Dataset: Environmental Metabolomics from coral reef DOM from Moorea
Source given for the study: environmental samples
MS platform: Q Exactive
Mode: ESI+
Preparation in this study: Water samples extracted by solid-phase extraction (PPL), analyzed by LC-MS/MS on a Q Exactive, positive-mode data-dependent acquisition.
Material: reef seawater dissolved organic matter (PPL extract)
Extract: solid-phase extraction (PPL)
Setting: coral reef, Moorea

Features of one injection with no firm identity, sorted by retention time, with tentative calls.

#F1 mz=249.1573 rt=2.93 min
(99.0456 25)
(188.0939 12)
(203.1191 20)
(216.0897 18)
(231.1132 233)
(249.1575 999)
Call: The ion is C12H22N2NaO2+. Another ion of the same compound would help confirm this.

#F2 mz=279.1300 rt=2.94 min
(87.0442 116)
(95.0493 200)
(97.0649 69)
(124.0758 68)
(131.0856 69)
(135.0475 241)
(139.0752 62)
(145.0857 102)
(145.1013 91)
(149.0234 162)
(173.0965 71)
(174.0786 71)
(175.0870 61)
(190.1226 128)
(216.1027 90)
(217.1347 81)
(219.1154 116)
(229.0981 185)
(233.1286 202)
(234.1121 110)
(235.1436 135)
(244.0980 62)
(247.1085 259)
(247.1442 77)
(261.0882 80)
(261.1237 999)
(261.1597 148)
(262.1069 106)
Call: By mass alone: 145.0857 C7H13O3+, 124.0758 C7H10NO+, 97.0649 C6H9O+, 95.0493 C6H7O+, 87.0442 C4H7O2+. No confident formula. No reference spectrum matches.

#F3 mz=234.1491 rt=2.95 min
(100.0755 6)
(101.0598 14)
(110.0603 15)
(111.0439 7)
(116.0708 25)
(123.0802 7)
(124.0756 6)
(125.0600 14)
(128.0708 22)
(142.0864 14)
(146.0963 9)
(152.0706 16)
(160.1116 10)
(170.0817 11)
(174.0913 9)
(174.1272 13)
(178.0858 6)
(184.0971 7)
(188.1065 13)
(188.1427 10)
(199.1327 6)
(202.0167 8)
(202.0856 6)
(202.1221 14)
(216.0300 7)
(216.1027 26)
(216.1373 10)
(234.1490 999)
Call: The ion is C14H20NO2+.
Peak formulas, by exact mass: 100.0755 C5H10NO+ (loss of C9H10O); 101.0598 C5H9O2+ (loss of C9H11N); 110.0603 C6H8NO+ (loss of C8H12O); 111.0439 C6H7O2+ (loss of C8H13N); 116.0708 C5H10NO2+ (loss of C9H10); 123.0802 C8H11O+ (loss of C6H9NO); 124.0756 C7H10NO+ (loss of C7H10O); 125.0600 C7H9O2+ (loss of C7H11N); 128.0708 C6H10NO2+ (loss of C8H10); 142.0864 C7H12NO2+ (loss of C7H8); 146.0963 C10H12N+ (loss of C4H8O2); 152.0706 C8H10NO2+ (loss of C6H10); 160.1116 C11H14N+ (loss of C3H6O2); 174.0913 C11H12NO+ (loss of C3H8O); 174.1272 C12H16N+ (loss of C2H4O2); 178.0858 C10H12NO2+ (loss of C4H8); 188.1065 C12H14NO+ (loss of C2H6O); 188.1427 C13H18N+ (loss of CH2O2); 202.1221 C13H16NO+ (loss of CH4O); 234.1490 precursor

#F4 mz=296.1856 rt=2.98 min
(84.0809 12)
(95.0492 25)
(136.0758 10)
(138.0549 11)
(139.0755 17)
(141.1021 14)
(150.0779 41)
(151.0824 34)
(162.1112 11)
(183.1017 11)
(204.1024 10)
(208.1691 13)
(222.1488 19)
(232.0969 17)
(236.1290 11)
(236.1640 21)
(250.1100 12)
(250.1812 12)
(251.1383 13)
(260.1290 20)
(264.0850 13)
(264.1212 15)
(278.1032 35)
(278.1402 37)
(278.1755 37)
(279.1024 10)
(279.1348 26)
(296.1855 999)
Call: Tentative composition C16H26NO4+. This scan alone may not settle the call.

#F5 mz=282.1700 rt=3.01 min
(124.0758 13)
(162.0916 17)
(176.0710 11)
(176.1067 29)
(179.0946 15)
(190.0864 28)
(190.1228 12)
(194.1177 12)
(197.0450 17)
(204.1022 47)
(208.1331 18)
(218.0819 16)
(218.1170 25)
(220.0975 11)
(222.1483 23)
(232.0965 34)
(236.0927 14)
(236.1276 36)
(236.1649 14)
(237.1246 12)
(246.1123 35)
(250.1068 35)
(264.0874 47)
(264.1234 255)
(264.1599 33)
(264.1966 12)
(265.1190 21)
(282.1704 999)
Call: Ion C15H24NO4+, likely [M+H]+ of C15H23NO4; structure open.

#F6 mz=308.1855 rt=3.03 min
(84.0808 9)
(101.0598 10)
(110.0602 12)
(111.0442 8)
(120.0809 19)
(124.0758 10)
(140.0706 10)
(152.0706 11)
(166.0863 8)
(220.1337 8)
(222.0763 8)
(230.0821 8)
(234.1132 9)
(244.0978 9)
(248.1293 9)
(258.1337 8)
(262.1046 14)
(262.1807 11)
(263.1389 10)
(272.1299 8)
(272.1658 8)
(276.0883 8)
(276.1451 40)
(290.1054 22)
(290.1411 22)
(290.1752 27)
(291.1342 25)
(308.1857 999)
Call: Tentative composition C17H26NO4+.
Peak formulas, by exact mass: 84.0808 C5H10N+; 101.0598 C5H9O2+; 110.0602 C6H8NO+ (loss of C11H18O3); 111.0442 C6H7O2+ (loss of C11H19NO2); 120.0809 C8H10N+ (loss of C9H16O4); 124.0758 C7H10NO+ (loss of C10H16O3); 140.0706 C7H10NO2+ (loss of C10H16O2); 152.0706 C8H10NO2+ (loss of C9H16O2); 166.0863 C9H12NO2+ (loss of C8H14O2); 220.1337 C13H18NO2+ (loss of C4H8O2); 222.0763 C11H12NO4+ (loss of C6H14); 234.1132 C13H16NO3+ (loss of C4H10O); 248.1293 C14H18NO3+ (loss of C3H8O); 262.1807 C16H24NO2+ (loss of CH2O2); 290.1752 C17H24NO3+ (loss of H2O); 308.1857 precursor

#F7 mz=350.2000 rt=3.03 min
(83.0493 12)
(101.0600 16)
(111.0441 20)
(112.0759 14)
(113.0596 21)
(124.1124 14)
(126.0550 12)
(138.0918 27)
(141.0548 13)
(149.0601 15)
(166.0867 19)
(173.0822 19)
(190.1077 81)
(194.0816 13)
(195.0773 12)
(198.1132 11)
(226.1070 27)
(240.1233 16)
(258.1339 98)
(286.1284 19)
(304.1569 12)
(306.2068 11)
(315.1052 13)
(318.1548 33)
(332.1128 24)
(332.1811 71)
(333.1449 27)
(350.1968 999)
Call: By mass alone: 173.0822 C9H9N4+, 141.0548 C7H9O3+, 138.0918 C8H12NO+, 126.0550 C6H8NO2+, 124.1124 C8H14N+, 113.0596 C6H9O2+, 112.0759 C6H10NO+, 111.0441 C6H7O2+, 101.0600 C5H9O2+, 83.0493 C5H7O+. No confident formula. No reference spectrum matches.

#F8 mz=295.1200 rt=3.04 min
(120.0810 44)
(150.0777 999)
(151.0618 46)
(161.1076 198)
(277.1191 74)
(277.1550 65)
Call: By mass alone: 161.1076 C10H13N2+, 150.0777 C6H8N5+. No confident formula. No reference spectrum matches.

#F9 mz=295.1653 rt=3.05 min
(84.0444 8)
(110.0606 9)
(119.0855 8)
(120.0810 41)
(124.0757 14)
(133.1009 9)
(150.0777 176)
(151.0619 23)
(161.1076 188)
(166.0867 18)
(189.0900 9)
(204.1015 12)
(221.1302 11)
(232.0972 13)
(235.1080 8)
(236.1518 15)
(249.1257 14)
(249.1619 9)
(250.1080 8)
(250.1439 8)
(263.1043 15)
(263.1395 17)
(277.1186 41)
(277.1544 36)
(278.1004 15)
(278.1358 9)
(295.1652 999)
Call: Tentative composition C15H23N2O4+.
Peak formulas, by exact mass: 84.0444 C4H6NO+; 110.0606 C6H8NO+ (loss of C9H15NO3); 119.0855 C9H11+ (loss of C6H12N2O4); 120.0810 C8H10N+ (loss of C7H13NO4); 124.0757 C7H10NO+ (loss of C8H13NO3); 133.1009 C10H13+ (loss of C5H10N2O4); 161.1076 C10H13N2+ (loss of C5H10O4); 166.0867 C9H12NO2+ (loss of C6H11NO2); 204.1015 C12H14NO2+ (loss of C3H9NO2); 232.0972 C13H14NO3+ (loss of C2H9NO); 235.1080 C12H15N2O3+ (loss of C3H8O); 250.1080 C13H16NO4+ (loss of C2H7N); 250.1439 C14H20NO3+ (loss of CH3NO); 263.1395 C14H19N2O3+ (loss of CH4O); 277.1544 C15H21N2O3+ (loss of H2O); 295.1652 precursor

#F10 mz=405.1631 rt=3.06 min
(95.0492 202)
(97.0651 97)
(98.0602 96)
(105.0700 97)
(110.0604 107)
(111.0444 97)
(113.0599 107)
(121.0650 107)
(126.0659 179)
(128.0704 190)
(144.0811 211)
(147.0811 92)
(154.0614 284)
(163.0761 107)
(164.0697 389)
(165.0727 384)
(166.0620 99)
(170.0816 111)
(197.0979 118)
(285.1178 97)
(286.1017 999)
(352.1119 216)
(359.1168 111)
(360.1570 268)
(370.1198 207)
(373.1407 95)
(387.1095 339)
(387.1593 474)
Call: By mass alone: 170.0816 C8H12NO3+, 154.0614 C6H8N3O2+, 144.0811 C10H10N+, 128.0704 C6H10NO2+, 126.0659 C5H8N3O+, 121.0650 C8H9O+, 113.0599 C6H9O2+, 111.0444 C6H7O2+, 110.0604 C6H8NO+, 105.0700 C8H9+, 98.0602 C5H8NO+, 97.0651 C6H9O+, 95.0492 C6H7O+. No confident formula. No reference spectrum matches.

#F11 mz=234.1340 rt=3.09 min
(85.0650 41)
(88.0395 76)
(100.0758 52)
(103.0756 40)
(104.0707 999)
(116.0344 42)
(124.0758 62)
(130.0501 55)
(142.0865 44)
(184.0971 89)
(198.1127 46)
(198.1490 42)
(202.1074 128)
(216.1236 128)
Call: [M+H]+ of C10H19NO5; best candidate, uncertain: Methyl pantothenate, COC(=O)CCNC(=O)C(O)C(C)(C)CO. Class: Carboxylic acids and derivatives.
Structure candidates for C10H19NO5 [M+H]+, most likely first: Methyl pantothenate, COC(=O)CCNC(=O)C(O)C(C)(C)CO: 0.62; other: 0.38
Peak formulas, by exact mass: 85.0650 C5H9O+ (loss of C5H11NO4); 88.0395 C3H6NO2+ (loss of C7H14O3); 100.0758 C5H10NO+ (loss of C5H10O4); 103.0756 C5H11O2+ (loss of C5H9NO3); 104.0707 C4H10NO2+ (loss of C6H10O3); 116.0344 C4H6NO3+ (loss of C6H14O2); 124.0758 C7H10NO+ (loss of C3H10O4); 130.0501 C5H8NO3+ (loss of C5H12O2); 142.0865 C7H12NO2+ (loss of C3H8O3); 184.0971 C9H14NO3+ (loss of CH6O2); 198.1127 C10H16NO3+ (loss of 2 H2O); 202.1074 C9H16NO4+ (loss of CH4O); 216.1236 C10H18NO4+ (loss of H2O)

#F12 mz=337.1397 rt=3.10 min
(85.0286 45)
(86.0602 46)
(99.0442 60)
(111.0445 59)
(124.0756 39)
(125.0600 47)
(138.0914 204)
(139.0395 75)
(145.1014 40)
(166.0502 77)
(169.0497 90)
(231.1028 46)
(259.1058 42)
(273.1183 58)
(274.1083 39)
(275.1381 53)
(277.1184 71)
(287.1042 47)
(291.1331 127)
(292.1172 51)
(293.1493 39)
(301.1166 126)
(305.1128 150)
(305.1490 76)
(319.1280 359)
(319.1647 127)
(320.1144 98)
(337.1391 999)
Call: The ion is C16H21N2O6+.
Peak formulas, by exact mass: 85.0286 C4H5O2+; 86.0602 C4H8NO+; 99.0442 C5H7O2+; 111.0445 C6H7O2+; 124.0756 C7H10NO+; 125.0600 C7H9O2+; 138.0914 C8H12NO+ (loss of C8H9NO5); 139.0395 C7H7O3+ (loss of C9H14N2O3); 145.1014 C11H13+ (loss of C5H8N2O6); 166.0502 C8H8NO3+ (loss of C8H13NO3); 169.0497 C8H9O4+ (loss of C8H12N2O2); 231.1028 C14H15O3+ (loss of C2H6N2O3); 259.1058 C11H17NO6+•; 274.1083 C15H16NO4+ (loss of CH5NO2); 277.1184 C14H17N2O4+ (loss of C2H4O2); 293.1493 C15H21N2O4+ (loss of CO2); 305.1128 C15H17N2O5+ (loss of CH4O); 337.1391 precursor

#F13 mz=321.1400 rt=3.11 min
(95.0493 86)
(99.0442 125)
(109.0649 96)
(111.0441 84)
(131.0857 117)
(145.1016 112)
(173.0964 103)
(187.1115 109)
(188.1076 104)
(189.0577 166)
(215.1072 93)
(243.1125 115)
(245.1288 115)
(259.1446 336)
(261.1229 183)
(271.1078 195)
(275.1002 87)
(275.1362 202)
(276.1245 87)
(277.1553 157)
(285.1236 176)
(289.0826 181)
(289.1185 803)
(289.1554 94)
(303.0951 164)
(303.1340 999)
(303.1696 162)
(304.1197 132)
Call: Reads as metal adduct ion.

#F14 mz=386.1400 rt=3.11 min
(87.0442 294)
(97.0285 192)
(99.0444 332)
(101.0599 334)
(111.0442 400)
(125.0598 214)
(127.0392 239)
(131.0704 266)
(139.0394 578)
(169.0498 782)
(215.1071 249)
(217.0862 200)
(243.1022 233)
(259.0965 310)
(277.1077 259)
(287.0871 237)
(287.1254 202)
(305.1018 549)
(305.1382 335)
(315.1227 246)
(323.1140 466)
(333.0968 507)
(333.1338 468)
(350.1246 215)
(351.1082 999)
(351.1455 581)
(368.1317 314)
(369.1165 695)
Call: Reads as metal adduct ion.

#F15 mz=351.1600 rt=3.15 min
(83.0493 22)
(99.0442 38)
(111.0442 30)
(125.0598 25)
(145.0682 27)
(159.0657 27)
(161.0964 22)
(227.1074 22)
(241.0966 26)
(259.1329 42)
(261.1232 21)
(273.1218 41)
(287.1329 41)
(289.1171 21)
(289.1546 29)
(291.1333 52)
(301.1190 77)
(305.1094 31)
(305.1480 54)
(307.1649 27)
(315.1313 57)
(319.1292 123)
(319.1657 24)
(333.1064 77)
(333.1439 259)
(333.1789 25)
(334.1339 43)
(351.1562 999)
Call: Probably not a sample metabolite as such: calcium adduct ion, CaC16H27N2O4+.

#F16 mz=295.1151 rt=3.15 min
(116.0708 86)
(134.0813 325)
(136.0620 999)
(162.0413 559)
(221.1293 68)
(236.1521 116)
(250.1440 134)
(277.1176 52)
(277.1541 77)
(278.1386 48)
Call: Ion C11H15N6O4+, likely [M+H]+ of C11H14N6O4; structure open.
Structure candidates for C11H14N6O4 [M+H]+, most likely first: NC(=O)Nc1ncnc2c1ncn2C1CC(O)C(CO)O1: 0.09; O=C(Nc1ncnc2nc[nH]c12)NC1COC(CO)C1O (in silico): 0.03; other: 0.88
Peak formulas, by exact mass: 116.0708 C5H10NO2+ (loss of C6H5N5O2); 134.0813 C5H12NO3+ (loss of C6H3N5O); 136.0620 C5H6N5+ (loss of C6H9NO4); 162.0413 C6H4N5O+ (loss of C5H11NO3)

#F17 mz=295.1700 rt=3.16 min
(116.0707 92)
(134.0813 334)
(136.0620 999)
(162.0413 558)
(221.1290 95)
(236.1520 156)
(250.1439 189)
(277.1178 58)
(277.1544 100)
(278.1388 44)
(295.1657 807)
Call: By mass alone: 136.0620 C5H6N5+, 134.0813 C5H12NO3+, 116.0707 C5H10NO2+. Often a marker: 136.0620 (protonated adenine); isomers are possible. No confident formula. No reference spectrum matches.

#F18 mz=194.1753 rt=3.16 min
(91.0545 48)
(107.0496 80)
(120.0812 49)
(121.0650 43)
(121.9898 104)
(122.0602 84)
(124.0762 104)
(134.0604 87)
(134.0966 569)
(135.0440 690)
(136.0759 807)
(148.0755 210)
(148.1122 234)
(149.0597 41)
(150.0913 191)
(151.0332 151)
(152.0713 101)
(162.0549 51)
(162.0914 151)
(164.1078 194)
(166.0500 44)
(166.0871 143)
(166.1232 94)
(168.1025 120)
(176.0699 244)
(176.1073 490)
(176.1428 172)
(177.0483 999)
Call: No confident formula. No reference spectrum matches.

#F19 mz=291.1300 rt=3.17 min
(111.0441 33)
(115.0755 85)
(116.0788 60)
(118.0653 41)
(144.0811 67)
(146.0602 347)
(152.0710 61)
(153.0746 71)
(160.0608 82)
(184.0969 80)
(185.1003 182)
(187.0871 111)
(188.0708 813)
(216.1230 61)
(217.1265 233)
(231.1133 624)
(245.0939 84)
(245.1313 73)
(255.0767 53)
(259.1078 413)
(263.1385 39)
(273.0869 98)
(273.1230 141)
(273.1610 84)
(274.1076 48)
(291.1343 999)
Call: By mass alone: 160.0608 C6H10NO4+, 152.0710 C8H10NO2+, 115.0755 C6H11O2+. No confident formula. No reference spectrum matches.
